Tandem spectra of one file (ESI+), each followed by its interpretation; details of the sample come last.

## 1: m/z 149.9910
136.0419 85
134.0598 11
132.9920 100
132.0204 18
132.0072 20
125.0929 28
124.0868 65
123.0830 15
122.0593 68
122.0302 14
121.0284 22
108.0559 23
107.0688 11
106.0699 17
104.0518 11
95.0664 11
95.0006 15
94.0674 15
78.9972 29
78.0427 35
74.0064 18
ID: Not annotated. Retention 119 s.

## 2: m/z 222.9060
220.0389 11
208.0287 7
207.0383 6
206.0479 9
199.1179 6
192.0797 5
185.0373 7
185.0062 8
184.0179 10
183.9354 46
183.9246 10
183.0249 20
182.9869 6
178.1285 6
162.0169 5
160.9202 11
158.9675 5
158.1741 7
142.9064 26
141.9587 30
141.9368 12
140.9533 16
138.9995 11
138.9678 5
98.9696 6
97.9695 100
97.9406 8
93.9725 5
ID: Reads as inorganic or metal-containing ion. This scan alone may not settle the call. (p = 0.78). Retention 110 s.

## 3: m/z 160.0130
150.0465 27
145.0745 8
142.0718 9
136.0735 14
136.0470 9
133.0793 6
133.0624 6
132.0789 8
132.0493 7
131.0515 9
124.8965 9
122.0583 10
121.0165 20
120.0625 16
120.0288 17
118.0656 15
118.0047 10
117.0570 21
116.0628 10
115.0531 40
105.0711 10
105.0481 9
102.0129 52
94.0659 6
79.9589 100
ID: Not annotated. Retention 128 s.

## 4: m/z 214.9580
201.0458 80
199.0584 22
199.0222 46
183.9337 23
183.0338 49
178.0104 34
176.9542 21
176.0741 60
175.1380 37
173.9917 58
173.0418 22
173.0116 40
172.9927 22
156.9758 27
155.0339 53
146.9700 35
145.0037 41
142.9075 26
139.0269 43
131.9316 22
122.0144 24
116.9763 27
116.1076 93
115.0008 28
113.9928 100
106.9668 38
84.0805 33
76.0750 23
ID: No annotation. Retention 96 s.

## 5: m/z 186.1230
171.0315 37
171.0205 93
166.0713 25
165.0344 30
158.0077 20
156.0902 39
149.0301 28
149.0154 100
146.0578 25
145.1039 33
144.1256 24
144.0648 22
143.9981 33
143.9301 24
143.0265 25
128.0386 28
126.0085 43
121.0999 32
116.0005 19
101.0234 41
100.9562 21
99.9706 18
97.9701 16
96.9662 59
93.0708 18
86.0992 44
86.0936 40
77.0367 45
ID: Unknown. Retention 99 s.

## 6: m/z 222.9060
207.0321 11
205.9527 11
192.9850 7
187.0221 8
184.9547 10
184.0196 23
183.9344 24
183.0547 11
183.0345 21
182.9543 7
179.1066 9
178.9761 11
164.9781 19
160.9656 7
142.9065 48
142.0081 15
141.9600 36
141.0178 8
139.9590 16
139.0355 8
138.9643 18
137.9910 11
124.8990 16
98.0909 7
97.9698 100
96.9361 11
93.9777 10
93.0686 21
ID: Reads as inorganic or metal-containing ion. This scan alone may not settle the call. (p = 0.78). Retention 111 s.

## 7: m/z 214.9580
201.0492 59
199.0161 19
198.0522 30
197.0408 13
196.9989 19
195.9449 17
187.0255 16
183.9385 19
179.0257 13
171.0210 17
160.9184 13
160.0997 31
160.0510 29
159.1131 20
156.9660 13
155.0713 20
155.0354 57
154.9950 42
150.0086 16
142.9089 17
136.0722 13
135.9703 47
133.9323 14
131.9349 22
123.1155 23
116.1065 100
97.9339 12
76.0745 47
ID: Unassigned. Retention 96 s.

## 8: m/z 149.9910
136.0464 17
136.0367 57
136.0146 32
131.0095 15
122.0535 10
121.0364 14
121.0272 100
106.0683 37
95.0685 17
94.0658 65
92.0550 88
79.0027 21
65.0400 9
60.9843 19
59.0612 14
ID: Unassigned. Retention 119 s.

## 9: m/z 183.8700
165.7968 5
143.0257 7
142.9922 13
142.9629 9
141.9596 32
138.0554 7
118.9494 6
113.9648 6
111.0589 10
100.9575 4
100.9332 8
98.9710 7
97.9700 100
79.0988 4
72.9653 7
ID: Reads as inorganic or metal-containing ion. (p = 0.80). Retention 116 s.

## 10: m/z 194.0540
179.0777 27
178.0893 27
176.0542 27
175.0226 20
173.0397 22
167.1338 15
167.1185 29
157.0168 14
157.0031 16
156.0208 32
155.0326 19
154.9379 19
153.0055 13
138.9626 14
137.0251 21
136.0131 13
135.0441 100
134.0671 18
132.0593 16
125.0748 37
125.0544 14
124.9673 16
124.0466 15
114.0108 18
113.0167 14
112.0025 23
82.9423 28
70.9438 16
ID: Small ions: 112.0025 C4H2NO3+. Retention 127 s.

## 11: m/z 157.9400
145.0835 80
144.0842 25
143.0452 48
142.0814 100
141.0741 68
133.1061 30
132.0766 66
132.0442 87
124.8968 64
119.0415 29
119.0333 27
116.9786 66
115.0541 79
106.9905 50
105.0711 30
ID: No annotation. Retention 125 s.

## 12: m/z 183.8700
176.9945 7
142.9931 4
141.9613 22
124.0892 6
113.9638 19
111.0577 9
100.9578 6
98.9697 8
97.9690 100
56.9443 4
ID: Reads as inorganic or metal-containing ion. (p = 0.80). Retention 116 s.

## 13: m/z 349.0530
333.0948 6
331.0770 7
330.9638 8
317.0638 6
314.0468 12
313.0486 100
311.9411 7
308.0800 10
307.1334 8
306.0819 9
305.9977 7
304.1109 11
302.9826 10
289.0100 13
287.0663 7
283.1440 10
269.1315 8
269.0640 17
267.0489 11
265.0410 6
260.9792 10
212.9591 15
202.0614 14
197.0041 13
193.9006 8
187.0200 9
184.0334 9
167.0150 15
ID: Candidate ion formulas, none certain: C15H14ClN4O2S+ 0.23. Retention 107 s.

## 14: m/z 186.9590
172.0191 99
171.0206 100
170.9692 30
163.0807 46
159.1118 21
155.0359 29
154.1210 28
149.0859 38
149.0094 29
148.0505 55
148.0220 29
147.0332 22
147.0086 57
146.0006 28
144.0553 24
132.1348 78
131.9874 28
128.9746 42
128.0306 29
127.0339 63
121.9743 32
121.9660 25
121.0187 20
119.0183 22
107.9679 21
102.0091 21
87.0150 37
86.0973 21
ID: Not annotated. Retention 100 s.

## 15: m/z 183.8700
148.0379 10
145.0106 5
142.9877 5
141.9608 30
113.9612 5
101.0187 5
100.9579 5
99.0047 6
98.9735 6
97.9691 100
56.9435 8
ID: Reads as inorganic or metal-containing ion. (p = 0.80). Retention 116 s.

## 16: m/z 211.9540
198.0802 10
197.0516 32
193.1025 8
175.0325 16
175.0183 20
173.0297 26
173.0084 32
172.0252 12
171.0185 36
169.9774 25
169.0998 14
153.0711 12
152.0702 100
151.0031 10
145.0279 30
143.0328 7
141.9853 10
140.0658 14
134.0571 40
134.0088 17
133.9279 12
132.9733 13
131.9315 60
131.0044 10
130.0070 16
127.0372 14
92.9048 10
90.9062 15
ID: Unknown. Retention 129 s.

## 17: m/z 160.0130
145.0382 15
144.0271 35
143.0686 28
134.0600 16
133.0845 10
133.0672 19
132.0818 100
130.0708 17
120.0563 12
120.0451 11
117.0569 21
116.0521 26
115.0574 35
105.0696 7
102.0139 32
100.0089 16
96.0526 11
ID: Unknown. Retention 128 s.

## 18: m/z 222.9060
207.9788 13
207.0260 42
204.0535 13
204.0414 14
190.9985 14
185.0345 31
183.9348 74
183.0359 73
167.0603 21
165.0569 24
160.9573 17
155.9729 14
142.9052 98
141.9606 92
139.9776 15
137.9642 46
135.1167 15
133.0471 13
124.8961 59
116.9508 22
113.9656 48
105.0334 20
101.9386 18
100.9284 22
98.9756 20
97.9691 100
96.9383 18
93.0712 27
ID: Reads as inorganic or metal-containing ion. This scan alone may not settle the call. (p = 0.78). Retention 110 s.

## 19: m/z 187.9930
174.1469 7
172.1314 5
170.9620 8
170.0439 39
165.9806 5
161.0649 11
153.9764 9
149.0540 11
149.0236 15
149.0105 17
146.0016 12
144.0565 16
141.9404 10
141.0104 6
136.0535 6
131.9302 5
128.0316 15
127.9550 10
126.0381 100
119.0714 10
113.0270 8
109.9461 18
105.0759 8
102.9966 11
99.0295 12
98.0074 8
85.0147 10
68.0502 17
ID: Mass differences fit C6H6 to 109.9461. Retention 120 s.

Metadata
Sample origin: Lecanicillium psalliotae
Mass spectrometer: Xevo TQ MS
Study design: Pure cultures of the hyperparasitic fungus Lecanicillium psalliotae were grown on different solid substrates (oats, brown rice, white rice, coffee) to compare their metabolite profiles. Runs include blanks and a pooled QC.
Run details: strain: H35; medium: oats
Title: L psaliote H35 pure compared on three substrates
